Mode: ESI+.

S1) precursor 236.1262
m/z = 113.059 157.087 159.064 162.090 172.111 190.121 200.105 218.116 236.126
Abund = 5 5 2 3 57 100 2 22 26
annotation = [C6H9O2+] - - - [C12H14N+] [C12H16NO+] - [C13H16NO2+] [precursor]
Likely formula C13H17NO3 ([M+H]+, ion C13H18NO3+). Class: Carboxylic acids and derivatives. A better scan would help confirm this. Confidence 0.91. Observed at 125 s.

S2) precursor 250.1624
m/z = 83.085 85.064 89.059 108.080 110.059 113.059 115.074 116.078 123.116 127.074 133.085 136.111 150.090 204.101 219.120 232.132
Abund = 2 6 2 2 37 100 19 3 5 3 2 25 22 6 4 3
annotation = - [C5H9O+] - - - [C6H9O2+] [C6H11O2+] - [C9H15+] - - - [C9H12NO+] - - -
Ion formula probably C11H24NO5+. A better scan would help confirm this. Confidence 0.79. Observed at 137 s.

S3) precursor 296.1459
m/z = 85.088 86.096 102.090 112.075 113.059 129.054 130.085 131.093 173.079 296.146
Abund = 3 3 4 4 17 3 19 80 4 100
annotation = - - [C5H12NO+] [C6H10NO+] [C6H9O2+] [C6H9O3+] [C6H12NO2+] - [C8H13O4+] [precursor]
Ion formula probably C15H22NO5+. A better scan would help confirm this. Confidence 0.68. Observed at 138 s.

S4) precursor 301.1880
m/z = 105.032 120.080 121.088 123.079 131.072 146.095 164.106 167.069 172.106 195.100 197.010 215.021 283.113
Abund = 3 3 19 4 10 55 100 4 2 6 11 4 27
annotation = - - [C8H11N+•] - [C9H9N+•] [C10H12N+] [C10H14NO+] - - - - - -
Ion formula probably C18H25N2O2+. Confidence 0.69. Observed at 141 s.

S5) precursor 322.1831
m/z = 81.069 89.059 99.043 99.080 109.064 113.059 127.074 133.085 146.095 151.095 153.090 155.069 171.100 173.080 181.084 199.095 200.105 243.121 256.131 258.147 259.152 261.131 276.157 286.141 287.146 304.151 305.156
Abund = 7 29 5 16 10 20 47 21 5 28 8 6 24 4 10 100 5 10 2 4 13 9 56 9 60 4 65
annotation = [C6H9+] [C4H9O2+] [C5H7O2+] [C6H11O+] [C7H9O+] [C6H9O2+] [C7H11O2+] [C6H13O3+] - [C6H15O4+] [C9H13O2+] [C8H11O3+] [C9H15O3+] - - - - [C12H19O5+] - - [C13H23O5+] [C12H21O6+] - - [C14H23O6+] - [C14H25O7+]
Likely formula C14H24O7 ([M+NH4]+, ion C14H28NO7+). Confidence 0.79. Observed at 147 s.

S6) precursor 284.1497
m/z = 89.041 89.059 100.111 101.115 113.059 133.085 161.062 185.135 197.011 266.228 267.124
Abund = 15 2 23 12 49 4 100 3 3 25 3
Fragments with one fitting formula: 113.059 C6H9O2+, 100.111 C6H14N+. Formula: undetermined. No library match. Observed at 158 s.

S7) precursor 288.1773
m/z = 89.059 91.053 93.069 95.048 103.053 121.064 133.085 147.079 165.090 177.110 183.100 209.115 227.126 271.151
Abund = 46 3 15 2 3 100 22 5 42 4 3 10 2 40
annotation = [C4H9O2+ from *CCOCCO] - [C7H9+] - - [C8H9O+ from *CCOc1ccccc1] [C6H13O3+ from *CCOCCOCCO] [C10H11O+] - [C8H17O4+ from *CCOCCOCCOCCO] - [C12H17O3+ from *CCOCCOCCOc1ccccc1] - [C14H23O5+]
[M+NH4]+ of C14H22O5, probably 2-[2-[2-(2-phenoxyethoxy)ethoxy]ethoxy]ethanol, OCCOCCOCCOCCOc1ccccc1. Confidence 0.75. Observed at 176 s.
Structure candidates for C14H22O5 [M+NH4]+, most likely first: 2-[2-[2-(2-phenoxyethoxy)ethoxy]ethoxy]ethanol, OCCOCCOCCOCCOc1ccccc1, p=0.75; other, p=0.25

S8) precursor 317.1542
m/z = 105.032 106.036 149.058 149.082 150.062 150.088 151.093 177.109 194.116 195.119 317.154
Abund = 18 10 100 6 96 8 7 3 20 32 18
Formula: undetermined. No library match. Observed at 178 s.

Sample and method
Sample origin: Homo sapiens
MS platform: Q Exactive
Study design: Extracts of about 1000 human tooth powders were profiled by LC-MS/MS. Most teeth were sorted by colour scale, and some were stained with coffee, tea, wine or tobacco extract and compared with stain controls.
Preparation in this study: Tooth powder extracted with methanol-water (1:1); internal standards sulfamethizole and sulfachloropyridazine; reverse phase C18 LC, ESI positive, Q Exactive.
Clinical group: no disease reported
Extract: methanol-water (1:1)
Method: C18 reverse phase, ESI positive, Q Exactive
Material: tooth powder
Study: phase2 1000 teeth
